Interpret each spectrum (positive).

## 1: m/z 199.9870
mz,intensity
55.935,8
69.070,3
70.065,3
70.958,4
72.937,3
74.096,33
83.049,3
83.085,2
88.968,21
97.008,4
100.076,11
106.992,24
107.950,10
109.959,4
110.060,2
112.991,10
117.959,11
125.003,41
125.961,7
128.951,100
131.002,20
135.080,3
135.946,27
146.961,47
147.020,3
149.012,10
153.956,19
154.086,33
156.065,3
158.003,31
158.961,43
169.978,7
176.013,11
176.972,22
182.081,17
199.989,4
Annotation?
Probably not a sample metabolite as such: iron adduct ion, FeC5H8N2O3+. Observed at 146 s.

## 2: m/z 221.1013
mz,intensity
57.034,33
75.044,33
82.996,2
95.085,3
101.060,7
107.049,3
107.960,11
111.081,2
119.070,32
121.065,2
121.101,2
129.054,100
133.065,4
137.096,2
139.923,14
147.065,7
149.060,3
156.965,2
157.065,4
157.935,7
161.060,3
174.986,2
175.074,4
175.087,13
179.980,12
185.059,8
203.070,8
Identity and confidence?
C9H17O6+; most likely C9H16O6 as [M+H]+. No structure assigned. Observed at 147 s.
Peak formulas, by exact mass: 57.034: C3H5O+ | 75.044: C3H7O2+ | 101.060: C5H9O2+ | 119.070: C5H11O3+ | 129.054: C6H9O3+ | 147.065: C6H11O4+

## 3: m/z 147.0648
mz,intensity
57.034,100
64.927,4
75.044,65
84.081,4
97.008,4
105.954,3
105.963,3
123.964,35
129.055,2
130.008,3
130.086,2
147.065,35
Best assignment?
C6H11O4+; most likely C6H10O4 as [M+H]+. No structure assigned. Observed at 148 s.
Peak formulas, by exact mass: 57.034: C3H5O+ | 75.044: C3H7O2+ | 147.065: precursor
Possible structures for C6H10O4 [M+H]+ (probability): 0.05 2-oxopropyl 2-hydroxypropanoate, CC(=O)COC(=O)C(C)O | 0.04 propanoyl propaneperoxoate, CCC(=O)OOC(=O)CC | 0.04 3-oxopropyl 3-hydroxypropanoate, O=CCCOC(=O)CCO | 0.03 3-oxopropyl 2-hydroxypropanoate, CC(O)C(=O)OCCC=O | 0.84 none of these

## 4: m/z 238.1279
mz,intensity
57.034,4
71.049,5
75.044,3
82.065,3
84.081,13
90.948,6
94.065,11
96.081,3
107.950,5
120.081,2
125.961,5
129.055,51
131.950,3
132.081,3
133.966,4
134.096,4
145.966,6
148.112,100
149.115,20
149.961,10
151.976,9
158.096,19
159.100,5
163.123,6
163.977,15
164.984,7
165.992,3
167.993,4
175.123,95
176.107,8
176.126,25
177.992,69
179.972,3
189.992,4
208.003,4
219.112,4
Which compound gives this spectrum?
Tentative composition C9H20NO6+. This ion alone may not settle the call. Some main peaks are unassigned, so the spectrum may be mixed. Observed at 148 s.

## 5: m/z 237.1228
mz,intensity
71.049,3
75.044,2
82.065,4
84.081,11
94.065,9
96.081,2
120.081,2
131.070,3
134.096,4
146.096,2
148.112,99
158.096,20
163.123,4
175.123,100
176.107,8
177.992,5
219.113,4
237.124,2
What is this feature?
Composition C12H17N2O3+; not identified further. Observed at 149 s.
Peak formulas, by exact mass: 84.081: C5H10N+ | 94.065: C6H8N+ | 134.096: C9H12N+ | 148.112: C10H14N+ | 158.096: C11H12N+ | 175.123: C11H15N2+ | 176.107: C11H14NO+ | 237.124: precursor
Possible structures for C12H18N2O4 [M+H-H2O]+ (probability): 0.25 pyrraline, NC(CCCCn1c(C=O)ccc1CO)C(=O)O | 0.75 none of these

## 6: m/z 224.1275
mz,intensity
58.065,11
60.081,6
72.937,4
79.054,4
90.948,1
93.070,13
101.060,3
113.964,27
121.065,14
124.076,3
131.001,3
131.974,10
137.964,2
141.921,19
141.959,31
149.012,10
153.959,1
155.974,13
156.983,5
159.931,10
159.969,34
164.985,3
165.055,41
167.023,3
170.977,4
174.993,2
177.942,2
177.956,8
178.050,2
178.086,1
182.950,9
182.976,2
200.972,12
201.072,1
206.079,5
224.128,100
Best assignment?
Tentative composition C12H18NO3+. A better scan would help confirm this. Observed at 150 s.

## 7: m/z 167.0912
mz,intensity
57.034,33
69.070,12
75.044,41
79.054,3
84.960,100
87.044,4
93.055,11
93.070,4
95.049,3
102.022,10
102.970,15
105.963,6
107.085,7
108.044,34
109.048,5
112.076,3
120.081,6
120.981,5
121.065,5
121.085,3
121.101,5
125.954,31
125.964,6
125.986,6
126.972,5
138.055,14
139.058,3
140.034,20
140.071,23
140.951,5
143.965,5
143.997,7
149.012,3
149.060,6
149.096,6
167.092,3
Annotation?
C6H15O5+; most likely C6H14O5 as [M+H]+. No structure assigned. Some main peaks are unassigned, so the spectrum may be mixed. Observed at 151 s.

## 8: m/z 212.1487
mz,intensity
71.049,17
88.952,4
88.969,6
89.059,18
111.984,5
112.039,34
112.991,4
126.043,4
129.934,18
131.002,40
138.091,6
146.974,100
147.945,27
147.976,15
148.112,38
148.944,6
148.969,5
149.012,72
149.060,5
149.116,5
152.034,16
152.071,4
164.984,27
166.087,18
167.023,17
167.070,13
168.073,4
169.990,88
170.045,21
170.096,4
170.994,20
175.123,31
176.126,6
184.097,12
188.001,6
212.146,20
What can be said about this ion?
Tentative composition C8H22NO5+. This ion alone may not settle the call. Some main peaks are unassigned, so the spectrum may be mixed. Observed at 154 s.

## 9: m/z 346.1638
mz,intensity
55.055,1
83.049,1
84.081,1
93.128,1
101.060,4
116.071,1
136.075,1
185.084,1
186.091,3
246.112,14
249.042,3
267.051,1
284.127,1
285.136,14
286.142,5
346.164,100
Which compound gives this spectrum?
Low-mass fragments fit 116.071 C5H10NO2+, 101.060 C5H9O2+, 84.081 C5H10N+. No confident formula. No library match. Observed at 154 s.

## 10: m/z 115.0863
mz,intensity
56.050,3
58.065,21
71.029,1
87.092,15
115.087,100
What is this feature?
[M+H]+ of C5H10N2O; best candidate, uncertain: 1,3-Dimethyl-2-imidazolidinone, CN1CCN(C)C1=O. Observed at 154 s.
Peak formulas, by exact mass: 56.050: C3H6N+ | 58.065: C3H8N+ | 87.092: C4H11N2+ | 115.087: precursor
Possible structures for C5H10N2O [M+H]+ (probability): 0.68 1,3-Dimethyl-2-imidazolidinone, CN1CCN(C)C1=O | 0.07 1-methylpiperazin-2-one, CN1CCNCC1=O | 0.25 none of these

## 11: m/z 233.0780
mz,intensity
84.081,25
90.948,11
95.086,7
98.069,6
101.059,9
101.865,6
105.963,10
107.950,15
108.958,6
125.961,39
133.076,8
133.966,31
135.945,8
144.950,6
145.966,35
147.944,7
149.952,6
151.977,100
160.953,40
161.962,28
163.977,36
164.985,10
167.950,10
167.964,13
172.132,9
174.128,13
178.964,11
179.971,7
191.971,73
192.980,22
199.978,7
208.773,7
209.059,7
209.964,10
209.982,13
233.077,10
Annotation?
Reads as inorganic or metal-containing ion. Observed at 154 s.

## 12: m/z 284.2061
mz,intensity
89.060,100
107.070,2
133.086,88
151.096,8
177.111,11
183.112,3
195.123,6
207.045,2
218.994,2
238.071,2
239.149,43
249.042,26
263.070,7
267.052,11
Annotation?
[M+NH4]+ of C12H26O6; best candidate, uncertain: 3,6,9,12,15-Pentaoxaheptadecan-1-ol, CCOCCOCCOCCOCCOCCO. Class: Organooxygen compounds. Observed at 155 s.
Peak formulas, by exact mass: 89.060: C4H9O2+ | 133.086: C6H13O3+ | 151.096: C6H15O4+ | 195.123: C8H19O5+ | 239.149: C10H23O6+
Possible structures for C12H26O6 [M+NH4]+ (probability): 0.52 3,6,9,12,15-Pentaoxaheptadecan-1-ol, CCOCCOCCOCCOCCOCCO | 0.48 none of these

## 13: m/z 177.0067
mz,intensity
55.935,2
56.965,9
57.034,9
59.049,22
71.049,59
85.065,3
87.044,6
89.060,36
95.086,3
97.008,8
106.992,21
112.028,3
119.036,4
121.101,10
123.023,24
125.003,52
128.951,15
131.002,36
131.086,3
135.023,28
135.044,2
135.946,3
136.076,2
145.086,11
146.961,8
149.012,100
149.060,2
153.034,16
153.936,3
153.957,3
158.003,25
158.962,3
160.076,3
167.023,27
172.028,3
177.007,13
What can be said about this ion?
Probably not a sample metabolite as such: calcium adduct ion, CaC5H8NO2Na+. Observed at 155 s.

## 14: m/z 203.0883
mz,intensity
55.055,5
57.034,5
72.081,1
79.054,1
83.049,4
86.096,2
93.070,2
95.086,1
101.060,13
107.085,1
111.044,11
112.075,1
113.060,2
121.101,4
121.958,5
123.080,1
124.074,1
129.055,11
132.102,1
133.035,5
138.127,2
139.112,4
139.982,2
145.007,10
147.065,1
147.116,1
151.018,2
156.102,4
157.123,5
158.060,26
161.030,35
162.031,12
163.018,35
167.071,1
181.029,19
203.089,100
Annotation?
Tentative composition C7H16NaO5+. This ion alone may not settle the call. Some main peaks are unassigned, so the spectrum may be mixed. Observed at 156 s.

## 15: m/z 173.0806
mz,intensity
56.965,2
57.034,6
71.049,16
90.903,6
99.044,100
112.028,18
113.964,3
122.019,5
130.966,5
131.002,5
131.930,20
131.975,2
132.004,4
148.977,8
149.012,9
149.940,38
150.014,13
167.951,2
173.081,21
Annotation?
Tentative composition C8H13O4+. This spectrum alone may not be enough to confirm it. Observed at 157 s.
Peak formulas, by exact mass: 57.034: C3H5O+ | 71.049: C4H7O+ | 99.044: C5H7O2+ | 173.081: precursor
Possible structures for C8H14O5 [M+H-H2O]+ (probability): 0.12 2,3-dihydroxypropyl 5-oxopentanoate, O=CCCCC(=O)OCC(O)CO | 0.88 none of these

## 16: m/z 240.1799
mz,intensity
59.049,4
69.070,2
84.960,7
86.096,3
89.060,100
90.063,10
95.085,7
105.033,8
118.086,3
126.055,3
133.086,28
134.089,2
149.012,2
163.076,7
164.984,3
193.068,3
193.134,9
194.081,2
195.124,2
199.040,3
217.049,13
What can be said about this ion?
Tentative composition C10H26NO5+. Observed at 157 s.
Peak formulas, by exact mass: 89.060: C4H9O2+ | 95.085: C7H11+
Possible structures for C10H22O5 [M+NH4]+ (probability): 0.48 3,6,9,12-Tetraoxatetradecan-1-ol, CCOCCOCCOCCOCCO | 0.52 none of these

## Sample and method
Species: Loxodonta africana
Mass spectrometer: Q Exactive
Material: feces
Method: LC-MS/MS, Q Exactive, DDA
Extract: 50% methanol
Data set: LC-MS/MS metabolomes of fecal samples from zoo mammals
